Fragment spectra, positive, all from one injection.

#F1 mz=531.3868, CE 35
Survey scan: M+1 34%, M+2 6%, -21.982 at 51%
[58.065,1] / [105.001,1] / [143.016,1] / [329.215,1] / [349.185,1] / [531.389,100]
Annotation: Composition C27H56NaO8+; not identified further. Another ion of the same compound would help confirm this. RT = 11.4 min

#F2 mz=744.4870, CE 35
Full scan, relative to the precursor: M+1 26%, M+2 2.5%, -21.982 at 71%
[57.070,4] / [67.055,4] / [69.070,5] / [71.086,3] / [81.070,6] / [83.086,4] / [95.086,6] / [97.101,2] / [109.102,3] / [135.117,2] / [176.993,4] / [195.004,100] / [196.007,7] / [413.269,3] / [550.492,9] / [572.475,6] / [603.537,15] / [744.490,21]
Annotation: Ion formula probably C38H73NaO10P+. RT = 11.7 min

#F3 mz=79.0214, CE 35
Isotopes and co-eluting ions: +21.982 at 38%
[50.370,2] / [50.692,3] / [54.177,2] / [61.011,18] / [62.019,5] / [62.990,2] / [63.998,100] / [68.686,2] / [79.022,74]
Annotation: Best structure, with high confidence: Dimethyl sulfoxide, C[S+](C)[O-] (C2H6OS, [M+H]+). (p = 0.90). RT = 11.3 min.
Candidates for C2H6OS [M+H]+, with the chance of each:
Dimethyl sulfoxide, C[S+](C)[O-]: 0.90
none of these: 0.10
Annotated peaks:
79.022 C2H7OS+ precursor
61.011 C2H5S+ (loss of H2O)

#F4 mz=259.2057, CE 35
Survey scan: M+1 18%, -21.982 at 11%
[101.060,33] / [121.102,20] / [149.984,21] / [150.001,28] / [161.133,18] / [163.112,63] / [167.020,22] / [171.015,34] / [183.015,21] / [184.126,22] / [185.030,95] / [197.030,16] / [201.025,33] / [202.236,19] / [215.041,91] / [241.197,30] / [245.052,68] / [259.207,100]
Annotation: Ion formula probably C18H27O+. A better scan would help confirm this. Much of the strong signal is not assigned to this ion. RT = 11.6 min

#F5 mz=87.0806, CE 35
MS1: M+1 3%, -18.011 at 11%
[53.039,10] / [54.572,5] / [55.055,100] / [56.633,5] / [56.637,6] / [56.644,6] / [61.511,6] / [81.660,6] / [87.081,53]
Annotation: Ion C5H11O+, likely [M+H]+ of C5H10O; structure open. A better scan would help confirm this. (p = 0.93). RT = 11.6 min.
Candidates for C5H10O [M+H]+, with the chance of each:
Pentanal, CCCCC=O: 0.06
2-Pentanone, CCCC(C)=O: 0.05
Isovaleraldehyde, CC(C)CC=O: 0.04
none of these: 0.85
Annotated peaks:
87.081 C5H11O+ precursor
55.055 C4H7+ (loss of CH4O)
53.039 C4H5+ (loss of CH6O)

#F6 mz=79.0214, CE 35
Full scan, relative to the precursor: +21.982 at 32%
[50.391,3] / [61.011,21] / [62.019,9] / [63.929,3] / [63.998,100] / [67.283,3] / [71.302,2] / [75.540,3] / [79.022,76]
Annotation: Best structure, with high confidence: Dimethyl sulfoxide, C[S+](C)[O-] (C2H6OS, [M+H]+). (p = 0.90). RT = 11.6 min.
Candidates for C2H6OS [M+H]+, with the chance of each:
Dimethyl sulfoxide, C[S+](C)[O-]: 0.90
none of these: 0.10
Annotated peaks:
79.022 C2H7OS+ precursor
61.011 C2H5S+ (loss of H2O)

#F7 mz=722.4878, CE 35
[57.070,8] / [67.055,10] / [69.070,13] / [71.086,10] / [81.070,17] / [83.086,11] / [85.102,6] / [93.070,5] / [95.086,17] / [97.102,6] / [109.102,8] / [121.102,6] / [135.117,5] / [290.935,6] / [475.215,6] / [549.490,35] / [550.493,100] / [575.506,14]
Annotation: Likely multiply charged ion. Another ion of the same compound would help confirm this. (p = 0.90) The spectrum may be mixed. RT = 11.7 min

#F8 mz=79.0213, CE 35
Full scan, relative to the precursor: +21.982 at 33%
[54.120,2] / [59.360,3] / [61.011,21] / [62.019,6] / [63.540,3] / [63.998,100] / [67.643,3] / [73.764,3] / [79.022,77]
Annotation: Best structure, with high confidence: Dimethyl sulfoxide, C[S+](C)[O-] (C2H6OS, [M+H]+). (p = 0.90). RT = 11.5 min.
Candidates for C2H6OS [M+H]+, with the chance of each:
Dimethyl sulfoxide, C[S+](C)[O-]: 0.90
none of these: 0.10
Annotated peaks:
79.022 C2H7OS+ precursor
61.011 C2H5S+ (loss of H2O)

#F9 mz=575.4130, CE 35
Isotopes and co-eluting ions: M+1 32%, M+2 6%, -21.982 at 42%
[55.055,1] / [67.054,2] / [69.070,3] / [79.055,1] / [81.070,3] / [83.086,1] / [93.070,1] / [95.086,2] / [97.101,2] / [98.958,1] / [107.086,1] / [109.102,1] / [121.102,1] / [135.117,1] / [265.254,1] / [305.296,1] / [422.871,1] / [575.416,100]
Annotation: Ion C29H60NaO9+, likely [M+Na]+ of C29H60O9; structure open. Likely class: Organooxygen compounds. Another ion of the same compound would help confirm this. (p = 0.90). RT = 11.4 min.
Annotated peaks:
575.416 C29H60NaO9+ precursor
265.254 C18H33O+
135.117 C10H15+
121.102 C9H13+
109.102 C8H13+
107.086 C8H11+
97.101 C7H13+
95.086 C7H11+
93.070 C7H9+
83.086 C6H11+
81.070 C6H9+
79.055 C6H7+
69.070 C5H9+
67.054 C5H7+
55.055 C4H7+

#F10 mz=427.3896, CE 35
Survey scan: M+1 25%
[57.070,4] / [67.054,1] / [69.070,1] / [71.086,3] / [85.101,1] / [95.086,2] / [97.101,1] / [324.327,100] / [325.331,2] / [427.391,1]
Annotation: Tentatively carboxymethyl-dimethyl-[3-(octadecanoylamino)propyl]azanium, CCCCCCCCCCCCCCCCCC(=O)NCCC[N+](C)(C)CC(=O)[O-] or a related isomer (C25H50N2O3, [M+H]+). (p = 0.54). RT = 11.4 min.
Candidates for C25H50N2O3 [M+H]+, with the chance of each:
carboxymethyl-dimethyl-[3-(octadecanoylamino)propyl]azanium, CCCCCCCCCCCCCCCCCC(=O)NCCC[N+](C)(C)CC(=O)[O-]: 0.54
CC(C)CCCCCCCCCCCCCCC(=O)NCCC[N+](C)(C)CC(=O)[O-]: 0.03
none of these: 0.43
Annotated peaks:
427.391 C25H51N2O3+ precursor
324.327 C21H42NO+ (loss of C4H9NO2)

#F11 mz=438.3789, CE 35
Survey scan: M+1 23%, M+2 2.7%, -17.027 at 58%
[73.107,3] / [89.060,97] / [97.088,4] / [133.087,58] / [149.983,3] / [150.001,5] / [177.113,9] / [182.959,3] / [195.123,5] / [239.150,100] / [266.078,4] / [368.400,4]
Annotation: Ion C23H52NO6+, likely [M+NH4]+ of C23H48O6; structure open. (p = 0.89). RT = 11.4 min.
Candidates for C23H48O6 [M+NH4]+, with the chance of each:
2-[2-[2-[2-(2-tridecoxyethoxy)ethoxy]ethoxy]ethoxy]ethanol, CCCCCCCCCCCCCOCCOCCOCCOCCOCCO: 0.13
CCCCCCCCCCCC(C)OCCOCCOCCOCCOCCO (in silico): 0.08
CCCCCCCC(CCCCC)OCCOCCOCCOCCOCCO: 0.03
none of these: 0.76
Annotated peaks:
239.150 C10H23O6+ (loss of C13H29N)
195.123 C8H19O5+

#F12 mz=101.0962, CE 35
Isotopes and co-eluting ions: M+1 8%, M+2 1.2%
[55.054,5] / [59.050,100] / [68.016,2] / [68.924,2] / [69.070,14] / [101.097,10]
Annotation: Ion C6H13O+, likely [M+H]+ of C6H12O; structure open. (p = 0.86). RT = 11.4 min.
Candidates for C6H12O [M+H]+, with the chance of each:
Methyl isobutyl ketone, CC(=O)CC(C)C: 0.30
1-methoxypent-1-ene, CCCC=COC: 0.21
1-methoxy-3-methylbut-1-ene, COC=CC(C)C: 0.07
none of these: 0.42
Annotated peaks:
101.097 C6H13O+ precursor
69.070 C5H9+ (loss of CH4O)
59.050 C3H7O+ (loss of C3H6)
55.054 C4H7+ (loss of C2H6O)

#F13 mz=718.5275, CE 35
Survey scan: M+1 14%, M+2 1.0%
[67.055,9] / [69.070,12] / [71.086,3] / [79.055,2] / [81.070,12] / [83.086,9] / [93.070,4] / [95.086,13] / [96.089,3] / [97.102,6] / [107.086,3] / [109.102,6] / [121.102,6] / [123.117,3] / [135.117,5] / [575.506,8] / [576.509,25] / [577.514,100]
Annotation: Small ions: 121.102 C9H13+, 109.102 C8H13+, 97.102 C7H13+, 95.086 C7H11+, 83.086 C6H11+, 81.070 C6H9+, 69.070 C5H9+, 67.055 C5H7+. No formula scored well. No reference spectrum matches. RT = 11.7 min

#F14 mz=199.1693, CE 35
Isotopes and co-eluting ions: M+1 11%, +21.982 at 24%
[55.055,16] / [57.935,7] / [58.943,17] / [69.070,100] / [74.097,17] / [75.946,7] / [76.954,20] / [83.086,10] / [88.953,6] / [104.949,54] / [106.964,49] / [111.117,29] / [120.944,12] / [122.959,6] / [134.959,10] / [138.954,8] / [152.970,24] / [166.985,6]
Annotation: Composition C12H23O2+; not identified further. Much of the strong signal is not assigned to this ion. RT = 11.6 min

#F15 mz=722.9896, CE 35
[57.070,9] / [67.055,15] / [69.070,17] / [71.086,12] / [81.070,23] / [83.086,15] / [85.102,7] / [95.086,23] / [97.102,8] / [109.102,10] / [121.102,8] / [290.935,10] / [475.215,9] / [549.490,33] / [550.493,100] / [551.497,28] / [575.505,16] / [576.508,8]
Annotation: Small ions: 121.102 C9H13+, 109.102 C8H13+, 97.102 C7H13+, 95.086 C7H11+, 85.102 C6H13+, 83.086 C6H11+, 81.070 C6H9+, 71.086 C5H11+, 69.070 C5H9+, 67.055 C5H7+, 57.070 C4H9+. No formula scored well. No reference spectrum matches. The spectrum may be mixed. RT = 11.7 min

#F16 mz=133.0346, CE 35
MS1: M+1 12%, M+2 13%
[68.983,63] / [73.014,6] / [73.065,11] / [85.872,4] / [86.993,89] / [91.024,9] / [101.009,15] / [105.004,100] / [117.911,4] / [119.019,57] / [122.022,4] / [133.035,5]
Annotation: Likely magnesium adduct ion: MgC3H9O4+. (p = 0.97). RT = 11.8 min

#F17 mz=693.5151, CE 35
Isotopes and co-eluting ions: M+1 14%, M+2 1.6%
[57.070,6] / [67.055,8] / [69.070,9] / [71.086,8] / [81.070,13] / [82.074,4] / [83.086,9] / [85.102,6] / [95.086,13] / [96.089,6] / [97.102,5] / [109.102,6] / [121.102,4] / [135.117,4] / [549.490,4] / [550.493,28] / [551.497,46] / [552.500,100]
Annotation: Small ions: 109.102 C8H13+, 97.102 C7H13+, 95.086 C7H11+, 85.102 C6H13+, 83.086 C6H11+, 81.070 C6H9+, 71.086 C5H11+, 69.070 C5H9+, 67.055 C5H7+, 57.070 C4H9+. No formula scored well. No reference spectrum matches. RT = 11.5 min

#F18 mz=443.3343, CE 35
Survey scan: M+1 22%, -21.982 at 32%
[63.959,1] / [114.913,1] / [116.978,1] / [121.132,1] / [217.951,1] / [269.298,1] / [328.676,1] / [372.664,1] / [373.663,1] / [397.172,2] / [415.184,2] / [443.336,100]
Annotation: Composition C23H48NaO6+; not identified further. Another ion of the same compound would help confirm this. RT = 11.4 min

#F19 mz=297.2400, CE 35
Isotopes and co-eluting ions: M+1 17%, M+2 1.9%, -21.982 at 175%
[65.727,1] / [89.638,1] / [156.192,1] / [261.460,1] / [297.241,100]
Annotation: Composition C16H34NaO3+; not identified further. Another ion of the same compound would help confirm this. RT = 11.8 min

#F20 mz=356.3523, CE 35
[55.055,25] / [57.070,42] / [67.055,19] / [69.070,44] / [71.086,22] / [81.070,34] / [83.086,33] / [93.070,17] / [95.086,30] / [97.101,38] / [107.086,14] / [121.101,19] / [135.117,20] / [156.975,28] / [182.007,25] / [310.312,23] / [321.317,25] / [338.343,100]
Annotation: Ion C22H46NO2+, likely [M+H]+ of C22H45NO2; structure open. (p = 0.82) The spectrum may be mixed. RT = 11.5 min.
Candidates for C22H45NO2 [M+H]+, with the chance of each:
NC(=O)CCCCCCCCCCCCCCCCCCCCCO (in silico): 0.06
13-aminodocosanoic acid, CCCCCCCCCC(N)CCCCCCCCCCCC(=O)O: 0.06
none of these: 0.88
Annotated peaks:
338.343 C22H44NO+ (loss of H2O)
321.317 C22H41O+ (loss of H2O + NH3)
310.312 C20H40NO+ (loss of C2H6O)
135.117 C10H15+
121.101 C9H13+
107.086 C8H11+
97.101 C7H13+
95.086 C7H11+
93.070 C7H9+
83.086 C6H11+
81.070 C6H9+
71.086 C5H11+
69.070 C5H9+
67.055 C5H7+
57.070 C4H9+
55.055 C4H7+

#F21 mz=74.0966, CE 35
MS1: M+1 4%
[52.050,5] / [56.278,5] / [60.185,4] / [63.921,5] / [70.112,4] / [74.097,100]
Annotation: Ion formula probably C4H12N+. A better scan would help confirm this. RT = 11.3 min

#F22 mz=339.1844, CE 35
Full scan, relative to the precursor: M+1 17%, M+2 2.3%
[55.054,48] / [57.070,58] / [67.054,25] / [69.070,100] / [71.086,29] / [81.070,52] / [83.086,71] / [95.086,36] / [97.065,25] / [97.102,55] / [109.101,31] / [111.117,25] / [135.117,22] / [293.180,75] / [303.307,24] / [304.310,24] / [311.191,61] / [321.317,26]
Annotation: Losses from the precursor: CO to 311.191, CH2O2 to 293.180. Small ions: 135.117 C10H15+, 111.117 C8H15+, 109.101 C8H13+, 97.102 C7H13+, 97.065 C6H9O+, 95.086 C7H11+, 83.086 C6H11+, 81.070 C6H9+, 71.086 C5H11+, 69.070 C5H9+, 67.054 C5H7+, 57.070 C4H9+, 55.054 C4H7+. No formula scored well. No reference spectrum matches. RT = 11.7 min

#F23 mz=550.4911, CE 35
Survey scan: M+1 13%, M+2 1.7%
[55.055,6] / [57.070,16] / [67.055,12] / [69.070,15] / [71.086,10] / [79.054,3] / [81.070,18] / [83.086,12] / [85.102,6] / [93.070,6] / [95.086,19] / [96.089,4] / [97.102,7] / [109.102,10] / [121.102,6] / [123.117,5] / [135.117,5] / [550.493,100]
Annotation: Ion formula probably C35H65O4+. RT = 11.6 min

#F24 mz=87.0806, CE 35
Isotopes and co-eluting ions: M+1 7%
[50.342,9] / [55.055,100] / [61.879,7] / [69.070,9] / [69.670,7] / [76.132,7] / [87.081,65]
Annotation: Ion C5H11O+, likely [M+H]+ of C5H10O; structure open. (p = 1.00). RT = 11.7 min.
Candidates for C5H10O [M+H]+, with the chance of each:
Pentanal, CCCCC=O: 0.06
2-Pentanone, CCCC(C)=O: 0.05
Isovaleraldehyde, CC(C)CC=O: 0.05
none of these: 0.84
Annotated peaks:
87.081 C5H11O+ precursor
69.070 C5H9+ (loss of H2O)
55.055 C4H7+ (loss of CH4O)

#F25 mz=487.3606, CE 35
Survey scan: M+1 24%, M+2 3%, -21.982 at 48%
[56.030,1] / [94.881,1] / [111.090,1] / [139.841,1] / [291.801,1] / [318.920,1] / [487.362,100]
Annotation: Composition C25H52NaO7+; not identified further. Another ion of the same compound would help confirm this. RT = 11.4 min

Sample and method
Organism or sample type: Vibrio cholerae
Instrument: Thermo Fusion Orbitrap
Method: rp pos
Strain: N16961 background
Material: bacterial cells
This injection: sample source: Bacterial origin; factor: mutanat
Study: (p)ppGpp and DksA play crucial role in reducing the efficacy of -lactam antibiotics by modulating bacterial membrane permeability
